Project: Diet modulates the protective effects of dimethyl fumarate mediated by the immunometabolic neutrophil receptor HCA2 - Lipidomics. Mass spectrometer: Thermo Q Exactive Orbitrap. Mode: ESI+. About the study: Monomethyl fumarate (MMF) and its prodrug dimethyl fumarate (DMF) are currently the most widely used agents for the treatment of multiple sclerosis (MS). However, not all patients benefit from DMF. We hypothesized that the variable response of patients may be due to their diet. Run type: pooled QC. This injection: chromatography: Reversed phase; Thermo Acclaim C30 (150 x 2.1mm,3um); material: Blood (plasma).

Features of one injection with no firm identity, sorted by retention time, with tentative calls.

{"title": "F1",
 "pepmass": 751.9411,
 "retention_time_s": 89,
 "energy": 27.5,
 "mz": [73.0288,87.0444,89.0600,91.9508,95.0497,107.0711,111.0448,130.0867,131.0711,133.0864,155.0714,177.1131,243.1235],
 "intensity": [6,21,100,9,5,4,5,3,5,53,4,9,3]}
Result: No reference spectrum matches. No formula scored well. Small ions: 89.0600 C4H9O2+, 87.0444 C4H7O2+, 73.0288 C3H5O2+. The spectrum may be mixed.

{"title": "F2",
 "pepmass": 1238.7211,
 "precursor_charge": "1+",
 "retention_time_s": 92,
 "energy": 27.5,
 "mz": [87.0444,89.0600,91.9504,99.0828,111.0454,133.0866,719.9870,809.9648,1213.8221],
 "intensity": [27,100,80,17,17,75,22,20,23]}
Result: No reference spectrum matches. No formula scored well. Small ions: 111.0454 C6H7O2+, 89.0600 C4H9O2+, 87.0444 C4H7O2+.

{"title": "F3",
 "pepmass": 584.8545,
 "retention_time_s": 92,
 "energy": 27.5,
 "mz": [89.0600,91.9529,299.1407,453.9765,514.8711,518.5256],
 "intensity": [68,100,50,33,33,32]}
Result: Likely inorganic or metal-containing ion. (p = 0.65)

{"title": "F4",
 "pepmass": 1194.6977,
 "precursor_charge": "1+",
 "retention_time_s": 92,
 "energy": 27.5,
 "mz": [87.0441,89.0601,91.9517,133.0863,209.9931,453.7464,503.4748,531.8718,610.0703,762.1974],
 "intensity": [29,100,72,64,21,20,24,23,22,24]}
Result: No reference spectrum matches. No formula scored well. Small ions: 89.0601 C4H9O2+, 87.0441 C4H7O2+.

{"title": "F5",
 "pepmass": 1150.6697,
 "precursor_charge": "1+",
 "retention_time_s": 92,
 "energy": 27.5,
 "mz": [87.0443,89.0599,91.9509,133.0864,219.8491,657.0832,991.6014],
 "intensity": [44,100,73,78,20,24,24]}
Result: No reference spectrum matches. No formula scored well. Small ions: 89.0599 C4H9O2+, 87.0443 C4H7O2+.

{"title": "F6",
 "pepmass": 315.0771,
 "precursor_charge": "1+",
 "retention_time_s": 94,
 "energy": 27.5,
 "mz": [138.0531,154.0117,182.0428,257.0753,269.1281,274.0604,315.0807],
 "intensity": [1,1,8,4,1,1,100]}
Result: Peaks explained: 257.0753 C8H14N2NaO6+, 182.0428 C6H9NNaO4+, 154.0117 C4H5NNaO4+, 138.0531 C5H9NNaO2+. [M+Na]+ of C10H16N2O8, probably EDTA, O=C(O)CN(CCN(CC(=O)O)CC(=O)O)CC(=O)O. (p = 0.71).
Ranked candidates for C10H16N2O8 [M+Na]+: 0.71 EDTA, O=C(O)CN(CCN(CC(=O)O)CC(=O)O)CC(=O)O; 0.29 none of these

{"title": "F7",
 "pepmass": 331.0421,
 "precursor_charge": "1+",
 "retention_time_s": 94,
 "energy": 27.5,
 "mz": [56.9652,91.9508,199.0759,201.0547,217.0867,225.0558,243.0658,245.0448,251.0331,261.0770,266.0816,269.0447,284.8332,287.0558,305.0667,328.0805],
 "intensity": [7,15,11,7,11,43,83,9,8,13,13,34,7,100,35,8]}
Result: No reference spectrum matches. Candidate ion formulas, none certain: C10H12N4O7P+ (score 0.11, explains 60%).

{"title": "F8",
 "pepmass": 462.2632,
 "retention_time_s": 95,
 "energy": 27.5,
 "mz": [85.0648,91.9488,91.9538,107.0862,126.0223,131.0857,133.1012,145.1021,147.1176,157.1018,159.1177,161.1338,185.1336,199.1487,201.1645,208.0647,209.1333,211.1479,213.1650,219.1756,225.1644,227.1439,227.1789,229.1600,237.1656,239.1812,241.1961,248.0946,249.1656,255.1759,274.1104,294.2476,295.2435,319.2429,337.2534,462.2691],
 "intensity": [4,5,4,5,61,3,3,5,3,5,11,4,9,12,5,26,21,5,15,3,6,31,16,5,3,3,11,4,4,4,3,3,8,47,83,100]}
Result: Tentative composition C26H40NO4S+. (p = 0.64)

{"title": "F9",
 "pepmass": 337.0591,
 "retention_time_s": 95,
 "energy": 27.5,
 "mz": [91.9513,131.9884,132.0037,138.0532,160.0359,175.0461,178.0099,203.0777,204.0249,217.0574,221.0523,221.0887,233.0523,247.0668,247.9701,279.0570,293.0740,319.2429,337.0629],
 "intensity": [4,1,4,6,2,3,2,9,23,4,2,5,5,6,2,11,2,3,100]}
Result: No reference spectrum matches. No formula scored well.

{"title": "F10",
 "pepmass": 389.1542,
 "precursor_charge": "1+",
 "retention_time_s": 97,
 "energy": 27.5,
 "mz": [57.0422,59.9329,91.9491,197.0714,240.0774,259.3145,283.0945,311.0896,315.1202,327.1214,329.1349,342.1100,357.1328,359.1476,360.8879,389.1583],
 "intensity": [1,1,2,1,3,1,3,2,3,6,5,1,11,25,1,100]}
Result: Main product ions: 359.1476 C18H24NaO6+, 357.1328 C18H22NaO6+, 329.1349 C17H22NaO5+, 315.1202 C16H20NaO5+. Tentative composition C19H26NaO7+. (p = 0.78)

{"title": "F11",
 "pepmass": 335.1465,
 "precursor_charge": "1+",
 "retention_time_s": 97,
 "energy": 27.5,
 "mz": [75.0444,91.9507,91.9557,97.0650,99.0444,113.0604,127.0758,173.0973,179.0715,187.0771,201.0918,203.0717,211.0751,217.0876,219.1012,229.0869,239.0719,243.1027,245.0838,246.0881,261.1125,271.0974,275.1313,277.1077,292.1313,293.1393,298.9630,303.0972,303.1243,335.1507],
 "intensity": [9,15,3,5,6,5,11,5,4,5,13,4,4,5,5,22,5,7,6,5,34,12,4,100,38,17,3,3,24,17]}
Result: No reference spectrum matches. Candidate ion formulas, none certain: C18H23O6+ (score 0.33, explains 91%). Small ions: 75.0444 C3H7O2+.

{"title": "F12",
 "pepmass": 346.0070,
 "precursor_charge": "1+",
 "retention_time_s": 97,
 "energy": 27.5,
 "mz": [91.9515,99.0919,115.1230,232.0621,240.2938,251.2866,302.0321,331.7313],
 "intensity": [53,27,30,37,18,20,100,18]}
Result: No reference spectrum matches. No formula scored well. Small ions: 115.1230 C6H15N2+, 99.0919 C5H11N2+.

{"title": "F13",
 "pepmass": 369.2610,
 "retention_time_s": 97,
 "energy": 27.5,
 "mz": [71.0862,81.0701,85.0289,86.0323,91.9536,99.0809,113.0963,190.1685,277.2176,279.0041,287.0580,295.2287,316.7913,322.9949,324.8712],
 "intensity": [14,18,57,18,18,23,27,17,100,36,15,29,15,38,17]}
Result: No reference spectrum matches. No formula scored well. Small ions: 85.0289 C4H5O2+, 81.0701 C6H9+, 71.0862 C5H11+. The spectrum may be mixed.

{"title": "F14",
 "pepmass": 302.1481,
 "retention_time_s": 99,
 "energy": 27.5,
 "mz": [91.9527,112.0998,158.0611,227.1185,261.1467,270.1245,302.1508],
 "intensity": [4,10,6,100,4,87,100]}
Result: Tentative composition C16H20N3O3+. (p = 0.74)

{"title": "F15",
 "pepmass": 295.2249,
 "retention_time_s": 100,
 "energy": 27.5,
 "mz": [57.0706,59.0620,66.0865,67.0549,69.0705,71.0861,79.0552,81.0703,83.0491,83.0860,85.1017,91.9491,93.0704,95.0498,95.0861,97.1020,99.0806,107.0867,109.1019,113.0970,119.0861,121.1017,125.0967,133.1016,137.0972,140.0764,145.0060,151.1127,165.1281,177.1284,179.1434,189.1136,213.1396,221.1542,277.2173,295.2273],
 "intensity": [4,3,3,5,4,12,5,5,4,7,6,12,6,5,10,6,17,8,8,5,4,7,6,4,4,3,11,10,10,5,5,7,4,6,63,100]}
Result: Peaks explained: 277.2173 C18H29O2+, 99.0806 C6H11O+, 71.0861 C5H11+. Tentative composition C18H31O3+. (p = 0.84)

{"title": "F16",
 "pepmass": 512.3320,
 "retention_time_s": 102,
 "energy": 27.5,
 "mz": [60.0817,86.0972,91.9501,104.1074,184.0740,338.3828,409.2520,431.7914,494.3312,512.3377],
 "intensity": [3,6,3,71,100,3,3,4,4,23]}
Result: A weak lead: LPC 16:0;O, C24H50NO8P, [M+H]+. Another ion of the same compound would help confirm this. (p = 0.87)
